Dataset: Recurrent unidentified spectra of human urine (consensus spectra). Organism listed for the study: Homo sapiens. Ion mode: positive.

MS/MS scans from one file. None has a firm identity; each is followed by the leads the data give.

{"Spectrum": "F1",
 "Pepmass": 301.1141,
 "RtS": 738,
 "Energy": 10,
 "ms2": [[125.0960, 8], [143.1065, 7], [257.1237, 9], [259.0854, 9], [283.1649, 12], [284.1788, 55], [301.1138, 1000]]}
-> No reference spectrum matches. No confident formula. Precursor loses CO2 to 257.1237. Low-mass fragments fit 143.1065 C8H15O2+, 125.0960 C8H13O+.

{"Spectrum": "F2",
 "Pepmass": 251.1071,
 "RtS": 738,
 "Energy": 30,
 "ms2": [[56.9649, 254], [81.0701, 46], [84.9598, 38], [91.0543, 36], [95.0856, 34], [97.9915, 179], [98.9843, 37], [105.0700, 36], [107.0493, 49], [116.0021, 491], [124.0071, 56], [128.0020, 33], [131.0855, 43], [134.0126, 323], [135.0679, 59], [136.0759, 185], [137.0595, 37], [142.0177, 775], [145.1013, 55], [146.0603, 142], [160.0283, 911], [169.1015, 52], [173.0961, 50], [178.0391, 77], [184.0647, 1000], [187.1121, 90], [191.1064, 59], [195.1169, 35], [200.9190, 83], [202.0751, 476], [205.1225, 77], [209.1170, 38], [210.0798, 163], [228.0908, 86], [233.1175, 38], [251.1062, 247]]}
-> Probably not a sample metabolite as such: calcium adduct ion, CaC11H19N2O2+.

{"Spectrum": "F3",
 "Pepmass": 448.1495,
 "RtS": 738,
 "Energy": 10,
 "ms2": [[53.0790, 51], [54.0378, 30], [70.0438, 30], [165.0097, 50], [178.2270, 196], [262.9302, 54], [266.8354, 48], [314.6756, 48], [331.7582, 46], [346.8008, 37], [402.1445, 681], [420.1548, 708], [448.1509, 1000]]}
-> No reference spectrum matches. No confident formula. Precursor loses CO to 420.1548, CH2O2 to 402.1445.

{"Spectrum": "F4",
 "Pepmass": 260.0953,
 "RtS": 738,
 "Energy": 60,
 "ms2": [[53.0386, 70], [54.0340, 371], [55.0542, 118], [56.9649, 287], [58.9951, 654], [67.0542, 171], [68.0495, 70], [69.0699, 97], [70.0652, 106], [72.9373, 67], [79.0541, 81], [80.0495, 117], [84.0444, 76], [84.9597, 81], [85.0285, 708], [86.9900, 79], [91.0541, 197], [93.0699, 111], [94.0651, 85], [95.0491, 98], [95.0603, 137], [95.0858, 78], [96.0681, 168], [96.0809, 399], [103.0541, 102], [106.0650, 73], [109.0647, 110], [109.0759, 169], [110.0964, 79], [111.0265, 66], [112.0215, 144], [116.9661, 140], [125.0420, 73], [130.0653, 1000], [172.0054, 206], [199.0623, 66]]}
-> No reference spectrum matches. Formula candidates: C11H18NO4S+ (74% of fragment height). Under C11H18NO4S+: peaks explained: 130.0653 C9H8N+, 125.0420 C7H9S+, 112.0215 C5H6NS+, 111.0265 C6H7S+, 110.0964 C7H12N+, 109.0647 C7H9O+, 106.0650 C7H8N+, 103.0541 C8H7+, 96.0809 C6H10N+, 95.0858 C7H11+, 95.0491 C6H7O+, 94.0651 C6H8N+, 93.0699 C7H9+, 91.0541 C7H7+, 86.9900 C3H3OS+, 85.0285 C4H5O2+, 84.0444 C4H6NO+, 80.0495 C5H6N+, 79.0541 C6H7+, 70.0652 C4H8N+, 69.0699 C5H9+, 68.0495 C4H6N+, 67.0542 C5H7+, 58.9951 C2H3S+, 55.0542 C4H7+, 54.0340 C3H4N+, 53.0386 C4H5+.

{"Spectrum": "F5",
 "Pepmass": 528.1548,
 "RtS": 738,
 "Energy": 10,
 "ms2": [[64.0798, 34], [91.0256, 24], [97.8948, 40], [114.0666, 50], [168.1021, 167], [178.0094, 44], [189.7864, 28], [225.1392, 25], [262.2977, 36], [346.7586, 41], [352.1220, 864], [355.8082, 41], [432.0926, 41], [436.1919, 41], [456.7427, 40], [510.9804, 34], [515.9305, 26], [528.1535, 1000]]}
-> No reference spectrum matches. No confident formula. Precursor loses C6H8O6 to 352.1220. Low-mass fragments fit 168.1021 C9H14NO2+, 114.0666 C4H8N3O+.

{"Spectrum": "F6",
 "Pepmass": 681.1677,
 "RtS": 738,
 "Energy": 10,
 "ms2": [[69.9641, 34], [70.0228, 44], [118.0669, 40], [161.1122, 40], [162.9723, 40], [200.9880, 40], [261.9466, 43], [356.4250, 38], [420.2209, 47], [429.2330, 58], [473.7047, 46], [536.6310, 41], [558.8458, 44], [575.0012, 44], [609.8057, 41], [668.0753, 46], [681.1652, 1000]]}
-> Ion formula probably C30H33O18+. A better scan would help confirm this.

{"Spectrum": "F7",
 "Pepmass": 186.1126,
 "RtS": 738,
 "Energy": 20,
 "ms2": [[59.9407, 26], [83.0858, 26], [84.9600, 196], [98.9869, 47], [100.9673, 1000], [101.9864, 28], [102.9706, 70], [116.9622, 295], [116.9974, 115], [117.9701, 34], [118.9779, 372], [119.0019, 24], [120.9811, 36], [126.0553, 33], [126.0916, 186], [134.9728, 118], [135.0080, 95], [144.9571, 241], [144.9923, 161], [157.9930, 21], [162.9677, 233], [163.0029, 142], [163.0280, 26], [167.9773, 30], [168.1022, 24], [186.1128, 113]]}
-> C9H16NO3+; most likely C9H15NO3 as [M+H]+. No structure assigned. Much of the strong signal is not assigned to this ion.

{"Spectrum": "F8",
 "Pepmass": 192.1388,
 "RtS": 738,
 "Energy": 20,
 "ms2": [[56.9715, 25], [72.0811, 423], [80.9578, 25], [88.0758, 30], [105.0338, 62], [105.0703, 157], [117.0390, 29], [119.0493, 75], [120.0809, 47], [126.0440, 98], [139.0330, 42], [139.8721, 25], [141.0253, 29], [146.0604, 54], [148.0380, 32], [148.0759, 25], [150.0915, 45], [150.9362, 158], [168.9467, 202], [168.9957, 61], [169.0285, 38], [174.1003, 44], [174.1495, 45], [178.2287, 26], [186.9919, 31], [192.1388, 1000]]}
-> Ion formula probably C12H18NO+.
Peak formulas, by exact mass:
- m/z 72.0811 C4H10N+
- m/z 88.0758 C4H10NO+
- m/z 105.0338 C7H5O+ (C5H13N lost)
- m/z 105.0703 C8H9+ (C4H9NO lost)
- m/z 119.0493 C8H7O+ (C4H11N lost)
- m/z 120.0809 C8H10N+ (C4H8O lost)
- m/z 148.0759 C9H10NO+ (C3H8 lost)
- m/z 150.0915 C9H12NO+ (C3H6 lost)
- m/z 192.1388 precursor

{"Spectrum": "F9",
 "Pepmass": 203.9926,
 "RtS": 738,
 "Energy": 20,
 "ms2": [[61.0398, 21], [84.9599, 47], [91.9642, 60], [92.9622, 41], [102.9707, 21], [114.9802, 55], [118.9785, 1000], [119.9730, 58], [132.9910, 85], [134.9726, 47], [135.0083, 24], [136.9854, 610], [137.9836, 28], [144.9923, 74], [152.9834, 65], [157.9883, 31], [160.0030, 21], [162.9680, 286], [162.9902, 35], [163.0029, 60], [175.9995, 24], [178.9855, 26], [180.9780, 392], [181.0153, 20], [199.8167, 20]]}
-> Likely inorganic or metal-containing ion.

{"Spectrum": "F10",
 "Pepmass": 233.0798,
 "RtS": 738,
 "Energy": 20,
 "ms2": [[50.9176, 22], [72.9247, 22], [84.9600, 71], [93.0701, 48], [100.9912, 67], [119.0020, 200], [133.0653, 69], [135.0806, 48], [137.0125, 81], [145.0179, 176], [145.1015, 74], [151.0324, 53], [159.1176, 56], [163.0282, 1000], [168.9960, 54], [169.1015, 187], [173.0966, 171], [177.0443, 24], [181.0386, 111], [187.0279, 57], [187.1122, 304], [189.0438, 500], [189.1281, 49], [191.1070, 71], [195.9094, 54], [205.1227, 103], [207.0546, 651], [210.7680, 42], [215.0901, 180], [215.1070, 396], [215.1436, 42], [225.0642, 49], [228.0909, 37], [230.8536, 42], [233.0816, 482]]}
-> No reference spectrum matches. No confident formula. Low-mass fragments fit 145.1015 C11H13+.

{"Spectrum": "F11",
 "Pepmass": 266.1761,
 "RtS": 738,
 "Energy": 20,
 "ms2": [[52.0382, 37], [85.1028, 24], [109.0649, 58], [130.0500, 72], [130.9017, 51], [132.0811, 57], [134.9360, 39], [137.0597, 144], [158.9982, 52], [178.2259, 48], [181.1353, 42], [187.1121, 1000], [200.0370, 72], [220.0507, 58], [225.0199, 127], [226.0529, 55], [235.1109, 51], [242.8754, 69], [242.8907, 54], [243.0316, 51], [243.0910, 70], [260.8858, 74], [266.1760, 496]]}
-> Ion formula C15H24NO3+; adduct and structure open. A better scan would help confirm this.
Peak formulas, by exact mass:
- m/z 109.0649 C7H9O+
- m/z 130.0500 C5H8NO3+
- m/z 132.0811 C9H10N+
- m/z 137.0597 C8H9O2+
- m/z 187.1121 C13H15O+ (C2H9NO2 lost)
- m/z 266.1760 precursor

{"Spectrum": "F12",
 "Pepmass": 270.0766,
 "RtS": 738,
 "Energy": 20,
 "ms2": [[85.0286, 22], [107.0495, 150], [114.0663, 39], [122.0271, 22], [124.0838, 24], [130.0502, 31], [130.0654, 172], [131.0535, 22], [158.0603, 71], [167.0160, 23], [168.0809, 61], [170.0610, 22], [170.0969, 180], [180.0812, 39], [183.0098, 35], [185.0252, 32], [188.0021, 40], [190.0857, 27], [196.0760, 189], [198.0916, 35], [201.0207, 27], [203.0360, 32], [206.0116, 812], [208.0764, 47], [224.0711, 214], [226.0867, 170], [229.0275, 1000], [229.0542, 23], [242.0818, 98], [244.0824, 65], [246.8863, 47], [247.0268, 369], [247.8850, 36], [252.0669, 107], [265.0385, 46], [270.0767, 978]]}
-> Ion formula probably C15H12NO4+.

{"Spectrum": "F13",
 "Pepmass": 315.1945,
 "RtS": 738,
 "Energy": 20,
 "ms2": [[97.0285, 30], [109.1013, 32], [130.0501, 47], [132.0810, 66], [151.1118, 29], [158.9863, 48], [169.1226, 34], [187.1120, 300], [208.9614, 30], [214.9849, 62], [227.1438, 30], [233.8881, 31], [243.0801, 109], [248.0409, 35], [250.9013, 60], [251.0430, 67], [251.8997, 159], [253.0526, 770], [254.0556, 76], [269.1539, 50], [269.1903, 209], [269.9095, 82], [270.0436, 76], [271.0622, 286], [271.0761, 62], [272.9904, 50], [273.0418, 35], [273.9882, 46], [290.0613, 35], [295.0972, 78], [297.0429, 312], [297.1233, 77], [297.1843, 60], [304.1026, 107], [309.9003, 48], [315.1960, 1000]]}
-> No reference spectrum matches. No confident formula.

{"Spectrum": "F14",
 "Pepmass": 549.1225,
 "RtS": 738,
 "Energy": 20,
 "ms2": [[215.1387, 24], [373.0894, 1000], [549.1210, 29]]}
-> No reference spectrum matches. No confident formula. Precursor loses C6H8O6 to 373.0894.

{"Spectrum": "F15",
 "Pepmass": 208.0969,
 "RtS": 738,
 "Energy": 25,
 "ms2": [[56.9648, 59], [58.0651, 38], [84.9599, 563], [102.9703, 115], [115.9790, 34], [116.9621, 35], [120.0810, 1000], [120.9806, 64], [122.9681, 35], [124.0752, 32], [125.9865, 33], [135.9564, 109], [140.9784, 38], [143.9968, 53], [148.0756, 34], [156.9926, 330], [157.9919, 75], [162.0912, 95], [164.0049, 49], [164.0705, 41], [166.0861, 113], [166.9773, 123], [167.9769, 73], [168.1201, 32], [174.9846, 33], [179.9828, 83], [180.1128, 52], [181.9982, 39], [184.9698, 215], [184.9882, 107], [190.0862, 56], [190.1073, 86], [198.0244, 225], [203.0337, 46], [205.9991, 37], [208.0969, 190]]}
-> C11H14NO3+; most likely C11H13NO3 as [M+H]+. No structure assigned. Much of the strong signal is not assigned to this ion.

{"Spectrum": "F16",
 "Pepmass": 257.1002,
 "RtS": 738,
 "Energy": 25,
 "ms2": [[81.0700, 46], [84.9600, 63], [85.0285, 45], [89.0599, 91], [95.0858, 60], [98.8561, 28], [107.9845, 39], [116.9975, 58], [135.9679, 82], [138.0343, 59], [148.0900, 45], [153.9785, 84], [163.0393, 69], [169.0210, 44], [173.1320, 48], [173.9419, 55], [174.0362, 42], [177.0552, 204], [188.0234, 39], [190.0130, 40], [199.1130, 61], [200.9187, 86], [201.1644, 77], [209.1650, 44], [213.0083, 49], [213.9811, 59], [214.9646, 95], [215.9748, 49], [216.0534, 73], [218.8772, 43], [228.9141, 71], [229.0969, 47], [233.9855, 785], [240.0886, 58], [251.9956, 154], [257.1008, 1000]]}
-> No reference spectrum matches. No confident formula. Low-mass fragments fit 95.0858 C7H11+, 89.0599 C4H9O2+, 85.0285 C4H5O2+, 81.0700 C6H9+.
